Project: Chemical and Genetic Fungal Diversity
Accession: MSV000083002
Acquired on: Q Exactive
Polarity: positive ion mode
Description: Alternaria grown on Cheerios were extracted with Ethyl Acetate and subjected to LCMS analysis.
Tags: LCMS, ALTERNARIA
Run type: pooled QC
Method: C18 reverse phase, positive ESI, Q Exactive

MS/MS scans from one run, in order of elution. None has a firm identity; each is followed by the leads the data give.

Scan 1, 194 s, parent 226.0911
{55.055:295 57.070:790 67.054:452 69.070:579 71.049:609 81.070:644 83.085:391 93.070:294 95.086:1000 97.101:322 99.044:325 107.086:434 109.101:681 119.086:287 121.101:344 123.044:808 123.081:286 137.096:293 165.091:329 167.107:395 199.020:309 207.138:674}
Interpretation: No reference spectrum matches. Formula: undetermined. Low-mass fragments fit 137.096 C9H13O+, 123.081 C8H11O+, 123.044 C7H7O2+, 119.086 C9H11+, 109.101 C8H13+, 107.086 C8H11+, 99.044 C5H7O2+, 97.101 C7H13+, 95.086 C7H11+, 93.070 C7H9+, 83.085 C6H11+, 81.070 C6H9+, 71.049 C4H7O+, 69.070 C5H9+, 67.054 C5H7+, 57.070 C4H9+, 55.055 C4H7+.

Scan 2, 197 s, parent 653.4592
{58.065:130 [C3H8N+] 86.060:86 [C4H8NO+] 100.112:154 [C6H14N+] 114.055:429 [C5H8NO2+] 157.097:319 [C7H13N2O2+] 175.108:123 [C7H15N2O3+] 194.118:758 [C11H16NO2+] 212.128:97 [C11H18NO3+] 213.160:140 [C11H21N2O2+] 224.164:42 [C13H22NO2+] 255.170:56 [C13H23N2O3+] 271.165:138 [C13H23N2O4+] 283.165:58 [C14H23N2O4+] 340.223:115 [C17H30N3O4+] 368.255:139 [C19H34N3O4+] 453.307:854 [C23H41N4O5+] 454.309:111 457.145:100 481.302:722 [C24H41N4O6+ loss of C9H20N2O] 482.305:105 608.402:1000 [C31H54N5O7+ loss of C2H7N] 609.404:198}
Interpretation: Best ion formula, uncertain: C33H61N6O7+. Confidence 0.55.

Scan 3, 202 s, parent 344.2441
{58.065:55 [C3H8N+] 62.060:48 [C2H8NO+] 81.070:56 [C6H9+] 101.023:45 [C4H5O3+] 102.091:1000 [C5H12NO+] 109.101:96 [C8H13+] 123.117:162 [C9H15+] 128.107:48 [C7H14NO+] 224.001:63 280.048:105 299.057:67 321.075:86 322.074:54 323.678:710 324.180:235 344.243:645 [precursor]}
Interpretation: Likely formula C18H33NO5 ([M+H]+, ion C18H34NO5+). A better scan would help confirm this. Confidence 0.85.
Ranked candidates for C18H33NO5 [M+H]+: CC(C)OC(=O)CCC(=O)OCCN1C(C)(C)CC(O)CC1(C)C (in silico) (0.06); COC(C)C(=O)CCC(=O)OCCN1C(C)(C)CC(O)CC1(C)C (0.05); CCCOC(=O)CCC(=O)OCCN1C(C)(C)CC(O)CC1(C)C (in silico) (0.03); something else (0.86)

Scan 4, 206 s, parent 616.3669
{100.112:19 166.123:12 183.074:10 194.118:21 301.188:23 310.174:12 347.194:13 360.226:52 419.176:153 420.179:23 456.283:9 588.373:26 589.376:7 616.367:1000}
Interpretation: Likely formula C30H51N5O7 ([M+Na]+, ion C30H51N5NaO7+).

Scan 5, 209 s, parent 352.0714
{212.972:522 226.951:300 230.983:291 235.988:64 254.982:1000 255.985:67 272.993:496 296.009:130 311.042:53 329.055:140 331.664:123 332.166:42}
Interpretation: Likely iron adduct ion: FeC14H20N2O5+. Confidence 0.51.

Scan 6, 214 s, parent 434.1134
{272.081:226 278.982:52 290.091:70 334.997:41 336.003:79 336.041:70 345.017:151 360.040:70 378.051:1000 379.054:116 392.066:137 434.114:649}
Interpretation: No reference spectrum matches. Candidate ion formulas, none certain: C17H26NO8P2+, score 0.54. If C17H26NO8P2+: fragment formulas: 392.066 C14H20NO8P2+, 378.051 C13H18NO8P2+, 360.040 C13H16NO7P2+, 336.041 C11H16NO7P2+, 336.003 C10H12NO8P2+, 278.982 C8H9O7P2+, 272.081 C8H20NO5P2+. Precursor loses C3H6 to 392.066, C4H8 to 378.051.

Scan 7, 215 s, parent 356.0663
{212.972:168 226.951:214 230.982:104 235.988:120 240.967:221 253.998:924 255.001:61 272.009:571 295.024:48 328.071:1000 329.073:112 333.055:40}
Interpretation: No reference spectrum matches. Candidate ion formulas, none certain: C17H16ClNNaO4+, score 0.10. Precursor loses CO to 328.071.

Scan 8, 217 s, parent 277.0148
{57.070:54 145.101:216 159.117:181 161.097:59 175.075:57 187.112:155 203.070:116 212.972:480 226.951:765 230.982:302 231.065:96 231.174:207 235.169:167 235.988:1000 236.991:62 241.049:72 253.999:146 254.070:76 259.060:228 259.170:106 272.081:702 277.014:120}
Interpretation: Reads as inorganic or metal-containing ion. A better scan would help confirm this. Confidence 0.78.

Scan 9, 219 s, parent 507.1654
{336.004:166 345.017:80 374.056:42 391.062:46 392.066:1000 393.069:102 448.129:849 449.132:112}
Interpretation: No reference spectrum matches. Formula: undetermined.

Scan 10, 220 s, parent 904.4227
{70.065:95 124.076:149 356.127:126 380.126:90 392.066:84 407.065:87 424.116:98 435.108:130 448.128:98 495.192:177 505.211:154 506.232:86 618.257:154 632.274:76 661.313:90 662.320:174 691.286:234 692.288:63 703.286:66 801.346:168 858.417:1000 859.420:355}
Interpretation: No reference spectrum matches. Formula: undetermined. Precursor loses CH2O2 to 858.417. Low-mass fragments fit 124.076 C7H10NO+, 70.065 C4H8N+.

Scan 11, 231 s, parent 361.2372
{60.081:644 67.054:265 [C5H7+] 81.070:254 [C6H9+] 95.049:696 [C6H7O+] 95.085:236 [C7H11+] 107.086:207 [C8H11+] 109.101:1000 [C8H13+] 119.086:205 [C9H11+] 123.044:746 [C7H7O2+] 125.060:203 [C7H9O2+] 133.101:209 [C10H13+] 145.101:305 [C11H13+] 147.117:271 [C11H15+] 155.070:530 [C8H11O3+] 187.148:262 [C14H19+ loss of C8H14O4] 189.164:386 [C14H21+ loss of C8H12O4] 203.107:235 [C13H15O2+ loss of C9H18O2] 231.138:219 [C15H19O2+ loss of C7H14O2] 235.133:477 [C14H19O3+ loss of C8H14O] 263.164:254 [C16H23O3+ loss of C6H10O] 343.226:433 [C22H31O3+ loss of H2O] 361.236:234 [precursor]}
Interpretation: Likely formula C22H32O4 ([M+H]+, ion C22H33O4+). Likely class: Prenol lipids. Confidence 0.78.

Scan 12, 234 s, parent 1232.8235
{86.060:46 [C4H8NO+] 100.112:52 [C6H14N+] 114.055:190 [C5H8NO2+] 157.097:105 [C7H13N2O2+] 175.108:54 [C7H15N2O3+] 194.117:302 [C11H16NO2+] 213.160:69 [C11H21N2O2+] 271.165:57 [C13H23N2O4+] 340.222:60 [C17H30N3O4+] 368.254:63 [C19H34N3O4+] 453.307:472 454.309:55 481.301:456 482.304:54 608.401:1000 609.403:161}
Interpretation: Likely formula C31H53N5O7 ([2M+NH4]+, ion C62H110N11O14+). Likely class: Peptidomimetics. This ion alone may not settle the call. Confidence 0.92.

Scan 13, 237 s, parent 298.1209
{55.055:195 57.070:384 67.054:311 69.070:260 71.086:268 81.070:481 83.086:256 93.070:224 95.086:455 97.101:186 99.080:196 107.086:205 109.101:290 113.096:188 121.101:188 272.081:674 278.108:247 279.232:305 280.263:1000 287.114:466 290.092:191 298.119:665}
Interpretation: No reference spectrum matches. Formula: undetermined. Low-mass fragments fit 113.096 C7H13O+, 109.101 C8H13+, 107.086 C8H11+, 99.080 C6H11O+, 97.101 C7H13+, 95.086 C7H11+, 93.070 C7H9+, 83.086 C6H11+, 81.070 C6H9+, 71.086 C5H11+, 69.070 C5H9+, 67.054 C5H7+, 57.070 C4H9+, 55.055 C4H7+.

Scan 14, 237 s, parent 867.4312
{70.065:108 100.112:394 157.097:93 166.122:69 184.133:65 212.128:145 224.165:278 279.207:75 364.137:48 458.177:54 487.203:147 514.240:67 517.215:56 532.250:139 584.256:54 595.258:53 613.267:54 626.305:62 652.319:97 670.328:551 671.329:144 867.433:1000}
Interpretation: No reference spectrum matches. Formula: undetermined. Low-mass fragments fit 166.122 C10H16NO+, 157.097 C7H13N2O2+, 100.112 C6H14N+, 70.065 C4H8N+.

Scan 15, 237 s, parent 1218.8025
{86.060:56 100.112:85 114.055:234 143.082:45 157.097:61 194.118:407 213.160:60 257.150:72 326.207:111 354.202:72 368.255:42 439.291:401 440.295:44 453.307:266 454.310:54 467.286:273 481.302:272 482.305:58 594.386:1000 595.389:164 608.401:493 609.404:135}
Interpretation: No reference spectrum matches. Formula: undetermined. Low-mass fragments fit 157.097 C7H13N2O2+, 114.055 C5H8NO2+, 100.112 C6H14N+, 86.060 C4H8NO+.

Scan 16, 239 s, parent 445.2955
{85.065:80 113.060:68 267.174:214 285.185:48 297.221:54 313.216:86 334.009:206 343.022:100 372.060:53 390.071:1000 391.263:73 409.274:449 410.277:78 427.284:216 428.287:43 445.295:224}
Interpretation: Likely formula C27H40O5 ([M+H]+, ion C27H41O5+). Much of the strong signal is not assigned to this ion.

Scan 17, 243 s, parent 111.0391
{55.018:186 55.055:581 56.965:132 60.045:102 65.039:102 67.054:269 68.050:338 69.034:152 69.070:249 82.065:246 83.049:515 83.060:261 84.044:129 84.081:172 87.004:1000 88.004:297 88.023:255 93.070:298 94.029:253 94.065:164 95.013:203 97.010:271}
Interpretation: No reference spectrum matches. Formula: undetermined. Low-mass fragments fit 60.045 C2H6NO+.

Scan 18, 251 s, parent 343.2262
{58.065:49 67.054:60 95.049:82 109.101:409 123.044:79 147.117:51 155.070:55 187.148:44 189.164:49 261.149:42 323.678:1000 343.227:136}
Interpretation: The ion is C22H31O3+. Much of the strong signal is not assigned to this ion.

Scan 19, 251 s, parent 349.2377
{81.070:277 [C6H9+] 95.049:164 [C6H7O+] 95.086:226 [C7H11+] 107.085:133 [C8H11+] 109.101:359 [C8H13+] 121.101:139 123.044:279 [C7H7O2+] 135.117:136 [C10H15+] 141.055:211 [C7H9O3+] 189.163:102 [C14H21+ loss of C7H12O4] 191.180:154 [C14H23+ loss of C7H10O4] 203.107:129 [C13H15O2+ loss of C8H18O2] 209.190:114 [C14H25O+ loss of C7H8O3] 221.117:249 [C13H17O3+ loss of C8H16O] 248.105:100 288.052:115 295.205:130 [C21H27O+ loss of 3 H2O] 303.159:1000 304.162:414 313.216:292 [C21H29O2+ loss of 2 H2O] 331.226:357 [C21H31O3+ loss of H2O] 349.237:642 [precursor]}
Interpretation: Likely formula C21H32O4 ([M+H]+, ion C21H33O4+). Confidence 0.79.

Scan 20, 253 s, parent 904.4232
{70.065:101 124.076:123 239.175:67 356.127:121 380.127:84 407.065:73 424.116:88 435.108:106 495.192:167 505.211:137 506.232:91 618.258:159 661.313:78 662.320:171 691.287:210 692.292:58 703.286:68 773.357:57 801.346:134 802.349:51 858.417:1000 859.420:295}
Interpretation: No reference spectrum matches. Formula: undetermined. Precursor loses CH2O2 to 858.417. Low-mass fragments fit 124.076 C7H10NO+, 70.065 C4H8N+.

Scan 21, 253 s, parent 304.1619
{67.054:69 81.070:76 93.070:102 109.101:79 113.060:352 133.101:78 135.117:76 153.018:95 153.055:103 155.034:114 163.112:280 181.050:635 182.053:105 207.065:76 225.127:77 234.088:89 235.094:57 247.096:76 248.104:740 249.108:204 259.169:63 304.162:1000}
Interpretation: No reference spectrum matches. Formula: undetermined. Low-mass fragments fit 163.112 C11H15O+, 153.055 C8H9O3+, 135.117 C10H15+, 133.101 C10H13+, 113.060 C6H9O2+, 109.101 C8H13+, 93.070 C7H9+, 81.070 C6H9+, 67.054 C5H7+.

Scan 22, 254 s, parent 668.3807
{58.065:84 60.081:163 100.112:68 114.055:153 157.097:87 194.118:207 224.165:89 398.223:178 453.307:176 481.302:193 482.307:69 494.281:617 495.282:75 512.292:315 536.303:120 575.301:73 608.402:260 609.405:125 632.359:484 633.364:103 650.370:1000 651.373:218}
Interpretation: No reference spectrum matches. Formula: undetermined. Precursor loses H2O to 650.370, 2 H2O to 632.359. Low-mass fragments fit 157.097 C7H13N2O2+, 114.055 C5H8NO2+, 100.112 C6H14N+, 60.081 C3H10N+, 58.065 C3H8N+.
